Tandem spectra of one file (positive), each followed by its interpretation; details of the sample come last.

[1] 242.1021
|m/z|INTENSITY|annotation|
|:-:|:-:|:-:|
|116.071|100|C5H10NO2+|
|242.102|65|C11H16NO5+ (precursor)|
|182.997|36||
|201.007|27||
|84.960|22||
|111.044|14|C6H7O2+|
|89.060|12|C4H9O2+|
|126.055|12|C6H8NO2+|
|86.060|12|C4H8NO+|
|196.126|9||
ID: Tentative composition C11H16NO5+. Eluted at 223 s.

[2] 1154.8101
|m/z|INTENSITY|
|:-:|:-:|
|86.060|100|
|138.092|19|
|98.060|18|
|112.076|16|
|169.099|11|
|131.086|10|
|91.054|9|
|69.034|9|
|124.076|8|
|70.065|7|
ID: By mass alone: 138.092 C8H12NO+, 131.086 C10H11+, 124.076 C7H10NO+, 112.076 C6H10NO+, 98.060 C5H8NO+, 91.054 C7H7+, 86.060 C4H8NO+, 70.065 C4H8N+, 69.034 C4H5O+. Eluted at 271 s.

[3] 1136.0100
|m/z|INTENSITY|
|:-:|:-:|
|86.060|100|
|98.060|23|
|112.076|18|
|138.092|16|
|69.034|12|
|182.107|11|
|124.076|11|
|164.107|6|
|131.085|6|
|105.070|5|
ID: By mass alone: 164.107 C10H14NO+, 138.092 C8H12NO+, 131.085 C10H11+, 112.076 C6H10NO+, 105.070 C8H9+, 98.060 C5H8NO+, 86.060 C4H8NO+, 69.034 C4H5O+. Eluted at 275 s.

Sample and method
MS platform: Q Exactive
Study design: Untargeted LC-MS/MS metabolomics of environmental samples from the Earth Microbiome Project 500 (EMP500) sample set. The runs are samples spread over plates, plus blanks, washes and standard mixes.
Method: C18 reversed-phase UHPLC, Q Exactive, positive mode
Run type: blank
Project: EMP 500 Metabolomics
MassIVE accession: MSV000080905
